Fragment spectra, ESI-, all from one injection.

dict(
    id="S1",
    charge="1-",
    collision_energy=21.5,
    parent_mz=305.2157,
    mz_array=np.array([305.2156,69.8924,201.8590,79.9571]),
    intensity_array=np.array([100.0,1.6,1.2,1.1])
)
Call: The ion is C16H33O3S-. A better scan would help confirm this. Observed at 139 s.

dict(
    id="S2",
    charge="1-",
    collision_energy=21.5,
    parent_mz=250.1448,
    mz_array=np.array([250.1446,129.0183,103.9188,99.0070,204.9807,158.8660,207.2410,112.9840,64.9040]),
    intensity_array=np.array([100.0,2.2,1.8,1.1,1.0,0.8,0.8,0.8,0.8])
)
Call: Reads as inorganic or metal-containing ion. A better scan would help confirm this. Observed at 139 s.

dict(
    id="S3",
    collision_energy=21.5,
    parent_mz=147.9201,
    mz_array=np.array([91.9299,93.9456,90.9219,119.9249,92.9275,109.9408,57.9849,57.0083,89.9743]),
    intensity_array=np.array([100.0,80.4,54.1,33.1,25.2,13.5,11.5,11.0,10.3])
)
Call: Reads as inorganic or metal-containing ion. Observed at 139 s.

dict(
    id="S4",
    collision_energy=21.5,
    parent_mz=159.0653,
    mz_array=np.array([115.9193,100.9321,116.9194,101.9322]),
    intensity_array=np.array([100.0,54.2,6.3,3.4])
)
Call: Reads as inorganic or metal-containing ion. The spectrum may be mixed. Observed at 140 s.

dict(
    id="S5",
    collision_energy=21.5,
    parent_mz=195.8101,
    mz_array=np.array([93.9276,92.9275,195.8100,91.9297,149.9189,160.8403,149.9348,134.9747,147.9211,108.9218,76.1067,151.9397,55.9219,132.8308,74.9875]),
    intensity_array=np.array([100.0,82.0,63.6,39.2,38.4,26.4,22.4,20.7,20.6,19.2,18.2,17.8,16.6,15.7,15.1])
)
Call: Reads as inorganic or metal-containing ion. Observed at 140 s.

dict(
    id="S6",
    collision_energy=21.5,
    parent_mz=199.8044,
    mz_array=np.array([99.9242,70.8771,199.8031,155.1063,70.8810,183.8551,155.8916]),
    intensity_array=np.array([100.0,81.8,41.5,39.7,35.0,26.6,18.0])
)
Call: Reads as inorganic or metal-containing ion. The spectrum may be mixed. Observed at 140 s.

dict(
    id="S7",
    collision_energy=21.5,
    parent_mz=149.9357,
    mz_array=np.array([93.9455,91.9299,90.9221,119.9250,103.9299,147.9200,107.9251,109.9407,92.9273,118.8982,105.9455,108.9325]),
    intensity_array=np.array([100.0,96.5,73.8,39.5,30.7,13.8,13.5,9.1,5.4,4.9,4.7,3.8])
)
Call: Reads as inorganic or metal-containing ion. Observed at 142 s.

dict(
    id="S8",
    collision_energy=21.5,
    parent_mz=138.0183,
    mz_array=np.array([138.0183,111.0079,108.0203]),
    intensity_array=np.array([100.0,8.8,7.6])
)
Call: Reads as inorganic or metal-containing ion. A better scan would help confirm this. Observed at 143 s.

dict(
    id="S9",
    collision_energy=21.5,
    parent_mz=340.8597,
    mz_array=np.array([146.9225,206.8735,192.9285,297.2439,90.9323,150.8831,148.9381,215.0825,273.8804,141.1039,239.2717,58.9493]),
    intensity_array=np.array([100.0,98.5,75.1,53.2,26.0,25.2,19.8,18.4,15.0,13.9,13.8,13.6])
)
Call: Reads as inorganic or metal-containing ion. The spectrum may be mixed. Observed at 143 s.

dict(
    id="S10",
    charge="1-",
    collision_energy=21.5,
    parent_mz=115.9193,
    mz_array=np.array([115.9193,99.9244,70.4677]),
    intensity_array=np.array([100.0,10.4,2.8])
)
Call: Reads as inorganic or metal-containing ion. A better scan would help confirm this. Observed at 144 s.

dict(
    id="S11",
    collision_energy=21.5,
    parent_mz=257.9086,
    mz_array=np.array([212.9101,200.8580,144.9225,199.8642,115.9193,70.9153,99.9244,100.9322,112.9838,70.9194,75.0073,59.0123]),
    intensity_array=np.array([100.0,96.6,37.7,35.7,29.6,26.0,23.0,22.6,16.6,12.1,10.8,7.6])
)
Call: Reads as inorganic or metal-containing ion. Observed at 144 s.

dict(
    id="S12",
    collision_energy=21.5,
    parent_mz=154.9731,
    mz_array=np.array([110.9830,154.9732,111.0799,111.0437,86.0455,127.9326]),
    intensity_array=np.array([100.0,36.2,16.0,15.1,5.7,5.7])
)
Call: Reads as inorganic or metal-containing ion. Observed at 145 s.

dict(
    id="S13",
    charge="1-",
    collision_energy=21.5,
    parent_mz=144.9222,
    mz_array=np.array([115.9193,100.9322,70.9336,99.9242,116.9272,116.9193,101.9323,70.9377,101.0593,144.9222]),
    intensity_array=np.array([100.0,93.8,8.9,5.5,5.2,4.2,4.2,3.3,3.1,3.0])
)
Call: Reads as inorganic or metal-containing ion. Observed at 145 s.

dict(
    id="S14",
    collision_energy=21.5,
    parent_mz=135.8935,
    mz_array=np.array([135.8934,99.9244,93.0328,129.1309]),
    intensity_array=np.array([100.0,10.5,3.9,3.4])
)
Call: Reads as inorganic or metal-containing ion. A better scan would help confirm this. Observed at 146 s.

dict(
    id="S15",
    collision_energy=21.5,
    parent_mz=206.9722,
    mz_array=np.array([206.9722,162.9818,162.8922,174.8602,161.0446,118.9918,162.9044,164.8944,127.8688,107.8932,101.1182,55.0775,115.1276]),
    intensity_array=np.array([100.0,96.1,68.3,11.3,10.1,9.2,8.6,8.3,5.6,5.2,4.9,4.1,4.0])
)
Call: Reads as inorganic or metal-containing ion. The spectrum may be mixed. Observed at 146 s.

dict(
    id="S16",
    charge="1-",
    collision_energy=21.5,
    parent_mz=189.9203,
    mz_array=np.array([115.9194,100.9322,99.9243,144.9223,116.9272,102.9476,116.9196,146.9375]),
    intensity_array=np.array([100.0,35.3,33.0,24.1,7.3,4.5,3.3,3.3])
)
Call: Reads as inorganic or metal-containing ion. Observed at 147 s.

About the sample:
Species: Solanum lycopersicum
Instrument: Thermo Q Exactive Plus Orbitrap
Preparation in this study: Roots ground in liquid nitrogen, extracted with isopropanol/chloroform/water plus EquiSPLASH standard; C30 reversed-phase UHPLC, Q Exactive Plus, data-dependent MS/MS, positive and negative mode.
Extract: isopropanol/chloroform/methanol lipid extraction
Treatment: hypoxia (48 h waterlogging)
Method: C30 reversed phase, negative mode
Strain: Moneymaker
Material: roots
Study: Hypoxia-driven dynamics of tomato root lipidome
